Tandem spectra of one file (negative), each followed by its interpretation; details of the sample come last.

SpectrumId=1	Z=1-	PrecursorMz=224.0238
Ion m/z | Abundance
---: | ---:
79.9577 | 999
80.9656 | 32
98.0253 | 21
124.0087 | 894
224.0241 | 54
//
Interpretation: Probably not a sample metabolite as such: calcium adduct ion, CaC8H10NO4-. RT 8.9 min. CE 53.

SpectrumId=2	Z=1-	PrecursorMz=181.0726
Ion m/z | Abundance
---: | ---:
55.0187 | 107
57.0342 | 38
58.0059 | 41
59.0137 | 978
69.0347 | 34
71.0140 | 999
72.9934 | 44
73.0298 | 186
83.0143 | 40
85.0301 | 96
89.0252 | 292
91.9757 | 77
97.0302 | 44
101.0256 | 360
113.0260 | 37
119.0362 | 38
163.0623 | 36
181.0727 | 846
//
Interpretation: Unassigned. RT 9.1 min. CE 53.

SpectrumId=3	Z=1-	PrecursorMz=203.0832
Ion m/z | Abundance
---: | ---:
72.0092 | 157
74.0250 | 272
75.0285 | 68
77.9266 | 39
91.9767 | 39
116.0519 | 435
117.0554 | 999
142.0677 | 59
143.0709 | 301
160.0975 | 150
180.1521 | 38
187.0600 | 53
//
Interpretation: No annotation. RT 8.9 min. CE 53.

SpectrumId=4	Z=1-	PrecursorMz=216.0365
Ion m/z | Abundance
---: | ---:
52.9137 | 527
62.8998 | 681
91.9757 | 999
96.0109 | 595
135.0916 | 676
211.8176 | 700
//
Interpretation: Reads as inorganic or metal-containing ion. RT 9.3 min. CE 53.

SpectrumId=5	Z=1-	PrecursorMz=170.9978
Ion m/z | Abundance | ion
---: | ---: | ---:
59.0138 | 130 | C2H3O2-
79.9578 | 91 | 
96.9611 | 999 | HO4S-
170.9980 | 544 | C3H7O6S- (precursor)
//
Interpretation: Best ion formula, uncertain: C3H7O6S-. RT 9.0 min. CE 53.

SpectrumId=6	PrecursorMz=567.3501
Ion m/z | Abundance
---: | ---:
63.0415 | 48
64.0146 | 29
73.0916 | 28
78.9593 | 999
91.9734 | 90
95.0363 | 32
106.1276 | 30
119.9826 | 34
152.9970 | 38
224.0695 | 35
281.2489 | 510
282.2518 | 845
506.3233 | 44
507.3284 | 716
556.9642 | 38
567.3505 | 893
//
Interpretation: Best ion formula, uncertain: C27H53NO9P-. The selected precursor is its M+1 isotope peak. RT 9.1 min. CE 53.

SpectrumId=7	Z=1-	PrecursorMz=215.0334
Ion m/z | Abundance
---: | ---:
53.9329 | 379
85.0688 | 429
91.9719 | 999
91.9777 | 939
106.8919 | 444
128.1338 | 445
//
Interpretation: Reads as inorganic or metal-containing ion. RT 9.0 min. CE 53.

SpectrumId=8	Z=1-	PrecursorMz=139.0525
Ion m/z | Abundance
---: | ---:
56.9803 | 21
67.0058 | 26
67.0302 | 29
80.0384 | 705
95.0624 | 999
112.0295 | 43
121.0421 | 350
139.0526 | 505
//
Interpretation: Neutral losses: H2O to 121.0421, CO2 to 95.0624. RT 8.9 min. CE 53.

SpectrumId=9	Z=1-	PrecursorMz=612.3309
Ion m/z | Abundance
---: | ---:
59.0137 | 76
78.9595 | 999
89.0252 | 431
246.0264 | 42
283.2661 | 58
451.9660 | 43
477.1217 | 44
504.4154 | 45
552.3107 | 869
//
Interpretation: Formula candidates: C31H51NO9P- (84% of fragment height). The first would be C31H52NO9P as [M-H]-. Under C31H51NO9P-: peaks explained: 552.3107 C29H47NO7P-, 283.2661 C18H35O2-, 89.0252 C3H5O3-, 78.9595 O3P-, 59.0137 C2H3O2-. RT 9.1 min. CE 53.

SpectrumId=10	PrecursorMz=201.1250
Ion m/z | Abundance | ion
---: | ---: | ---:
53.0733 | 45 | 
66.9509 | 42 | 
88.0411 | 786 | C3H6NO2-
125.9632 | 43 | 
129.1049 | 71 | 
157.1359 | 200 | C8H17N2O-
201.1252 | 999 | C9H17N2O3- (precursor)
//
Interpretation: Likely formula C9H18N2O3 ([M-H]-, ion C9H17N2O3-). RT 9.0 min. CE 53.
Possible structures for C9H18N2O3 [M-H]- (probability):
Leu-ala, CC(C)CC(N)C(=O)NC(C)C(=O)O 11%
something else 89%

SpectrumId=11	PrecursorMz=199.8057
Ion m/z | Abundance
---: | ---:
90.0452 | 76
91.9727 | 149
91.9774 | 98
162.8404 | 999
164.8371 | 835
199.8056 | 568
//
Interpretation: Reads as inorganic or metal-containing ion. A better scan would help confirm this. RT 9.3 min. CE 53.

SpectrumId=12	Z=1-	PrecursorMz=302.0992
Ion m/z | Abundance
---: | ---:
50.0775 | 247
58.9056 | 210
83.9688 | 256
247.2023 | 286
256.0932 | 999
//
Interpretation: Best ion formula, uncertain: C11H16N3O7-. Some main peaks are unassigned, so the spectrum may be mixed. RT 8.9 min. CE 53.

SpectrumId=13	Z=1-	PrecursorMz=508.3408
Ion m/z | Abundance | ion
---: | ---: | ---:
78.9594 | 979 | O3P-
152.9973 | 37 | 
168.0439 | 43 | C4H11NO4P-
224.0701 | 29 | 
283.2642 | 574 | 
508.3409 | 999 | C25H51NO7P- (precursor)
//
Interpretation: Likely formula C25H52NO7P ([M-H]-, ion C25H51NO7P-). RT 9.2 min. CE 53.
Possible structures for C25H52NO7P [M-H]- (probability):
CCCCCCCCCCCCCCCCCC(=O)OCC(O)COP(=O)(O)OCCN(C)C 49%
1-O-(2-methoxy-4Z-hexadecenyl)-glycero-3-phosphocholine, CCCCCCCCCCCC=CCC(COCC(O)COP(=O)([O-])OCC[N+](C)(C)C)OC 13%
something else 38%

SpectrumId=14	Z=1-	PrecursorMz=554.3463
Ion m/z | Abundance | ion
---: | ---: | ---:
78.9594 | 999 | O3P-
91.9744 | 21 | 
152.9970 | 30 | 
168.0440 | 59 | C4H11NO4P-
224.0699 | 40 | C7H15NO5P-
279.2329 | 447 | 
281.2484 | 299 | 
331.1850 | 20 | 
504.3107 | 270 | C25H47NO7P-
506.3238 | 204 | 
//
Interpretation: Best ion formula, uncertain: C26H53NO9P-. Another ion of the same compound would help confirm this. The spectrum may be mixed. RT 9.3 min. CE 53.

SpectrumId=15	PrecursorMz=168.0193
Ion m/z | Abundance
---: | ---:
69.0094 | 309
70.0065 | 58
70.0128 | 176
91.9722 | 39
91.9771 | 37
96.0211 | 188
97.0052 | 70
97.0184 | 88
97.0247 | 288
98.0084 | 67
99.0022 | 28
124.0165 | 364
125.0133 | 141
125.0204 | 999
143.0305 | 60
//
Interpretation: Unknown. The spectrum may be mixed. RT 9.0 min. CE 53.

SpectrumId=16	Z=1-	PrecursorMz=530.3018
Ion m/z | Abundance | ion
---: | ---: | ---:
58.9249 | 25 | 
78.9594 | 854 | 
152.9969 | 33 | 
168.0438 | 47 | 
224.0700 | 60 | 
255.2332 | 999 | C16H31O2-
480.3096 | 621 | C23H47NO7P-
530.3020 | 487 | C24H50ClNO7P- (precursor)
//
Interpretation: Probably LPC 16:0, C24H50NO7P, as [M+Cl]-. RT 9.2 min. CE 53.

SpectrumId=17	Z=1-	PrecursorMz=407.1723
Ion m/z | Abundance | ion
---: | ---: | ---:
72.0091 | 48 | C2H2NO2-
74.0249 | 102 | C2H4NO2-
91.9757 | 76 | 
116.0522 | 404 | 
122.1592 | 52 | 
142.0677 | 88 | C10H8N-
203.0834 | 999 | C11H11N2O2-
295.3651 | 49 | 
//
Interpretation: Best ion formula, uncertain: C22H23N4O4-. Another ion of the same compound would help confirm this. RT 9.0 min. CE 53.

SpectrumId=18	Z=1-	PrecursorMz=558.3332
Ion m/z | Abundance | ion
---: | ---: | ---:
78.9594 | 999 | 
91.9720 | 64 | 
91.9771 | 78 | 
281.2484 | 65 | 
283.2645 | 792 | C18H35O2-
448.4637 | 50 | 
506.3249 | 104 | 
508.3418 | 374 | 
558.3339 | 469 | C26H54ClNO7P- (precursor)
//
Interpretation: Tentatively the lipid LPC 18:0 (C26H54NO7P, [M+Cl]-). RT 9.2 min. CE 53.

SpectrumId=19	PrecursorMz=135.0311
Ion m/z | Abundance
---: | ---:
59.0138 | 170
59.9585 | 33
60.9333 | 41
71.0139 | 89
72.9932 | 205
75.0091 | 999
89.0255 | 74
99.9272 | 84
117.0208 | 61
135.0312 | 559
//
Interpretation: Unassigned. RT 9.3 min. CE 53.

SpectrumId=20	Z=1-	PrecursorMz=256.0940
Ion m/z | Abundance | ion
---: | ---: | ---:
71.0141 | 50 | C3H3O2-
79.0306 | 133 | C4H3N2-
81.0464 | 376 | C4H5N2-
91.9732 | 62 | 
95.0623 | 300 | C5H7N2-
108.0344 | 83 | 
111.8982 | 46 | 
123.0578 | 489 | C6H7N2O-
124.0528 | 462 | C5H6N3O-
164.0320 | 47 | C3H6N3O5-
166.0634 | 177 | C7H8N3O2-
233.0179 | 51 | 
256.0940 | 999 | C10H14N3O5- (precursor)
//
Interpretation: Tentatively 5-Methylcytidine, Cc1cn(C2OC(CO)C(O)C2O)c(=O)nc1N (C10H15N3O5, [M-H]-). Likely class: Pyrimidine nucleosides. RT 8.9 min. CE 53.
Possible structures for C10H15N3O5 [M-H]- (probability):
5-Methylcytidine, Cc1cn(C2OC(CO)C(O)C2O)c(=O)nc1N 67%
Cc1cn(C2OCC(O)C(O)C2O)c(=O)nc1N 5%
something else 28%

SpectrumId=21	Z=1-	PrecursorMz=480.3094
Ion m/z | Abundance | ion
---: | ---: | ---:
78.9593 | 872 | O3P-
91.9771 | 27 | 
152.9972 | 38 | C3H6O5P-
168.0437 | 39 | C4H11NO4P-
224.0701 | 34 | 
255.2332 | 666 | C16H31O2-
480.3098 | 999 | C23H47NO7P- (precursor)
//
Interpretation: Likely formula C23H48NO7P ([M-H]-, ion C23H47NO7P-). RT 9.2 min. CE 53.
Possible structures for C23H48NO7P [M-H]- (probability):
CCCCCCCCCCCCCCCC(=O)OCC(O)COP(=O)(O)OCCN(C)C 30%
something else 70%

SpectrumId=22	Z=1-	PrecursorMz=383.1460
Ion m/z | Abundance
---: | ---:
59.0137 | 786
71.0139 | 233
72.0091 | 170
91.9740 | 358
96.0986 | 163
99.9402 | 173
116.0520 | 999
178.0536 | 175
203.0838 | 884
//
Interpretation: Neutral losses: C6H12O6 to 203.0838. RT 9.0 min. CE 53.

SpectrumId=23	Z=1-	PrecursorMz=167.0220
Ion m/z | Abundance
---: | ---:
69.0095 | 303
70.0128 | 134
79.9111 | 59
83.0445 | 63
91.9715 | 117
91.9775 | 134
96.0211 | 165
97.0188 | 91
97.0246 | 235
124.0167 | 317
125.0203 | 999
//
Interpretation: Best ion formula, uncertain: C5H3N4O3-. Some main peaks are unassigned, so the spectrum may be mixed. RT 8.9 min. CE 53.

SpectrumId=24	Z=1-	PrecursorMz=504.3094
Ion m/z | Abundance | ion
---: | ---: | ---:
56.0367 | 52 | 
78.9593 | 999 | O3P-
91.9729 | 49 | 
91.9787 | 22 | 
152.9967 | 25 | 
168.0441 | 40 | 
224.0687 | 26 | 
279.2331 | 330 | C18H31O2-
504.3099 | 897 | C25H47NO7P- (precursor)
//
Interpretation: Best ion formula, uncertain: C25H47NO7P-. RT 9.2 min. CE 53.
Possible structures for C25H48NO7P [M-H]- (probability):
CCCCCC=CCC=CCCCCCCCC(=O)OCC(O)COP(=O)(O)OCCN(C)C (in silico) 15%
something else 85%

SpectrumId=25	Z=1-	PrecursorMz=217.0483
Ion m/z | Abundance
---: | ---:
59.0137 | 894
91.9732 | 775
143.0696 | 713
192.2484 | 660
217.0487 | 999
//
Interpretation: Best ion formula, uncertain: C6H14ClO6-. A better scan would help confirm this. The spectrum may be mixed. RT 9.3 min. CE 53.

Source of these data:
Species: Rattus norvegicus
Instrument: Thermo Q Exactive Orbitrap
Treatment: fluoxetine
Health: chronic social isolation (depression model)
Material: serum
Time: 3 weeks treatment
Dose: 15 mg/kg/day
Sample metadata: chromatography: HILIC; SeQuant ZIC-HILIC (150 x 2.1mm,5um)
Dataset: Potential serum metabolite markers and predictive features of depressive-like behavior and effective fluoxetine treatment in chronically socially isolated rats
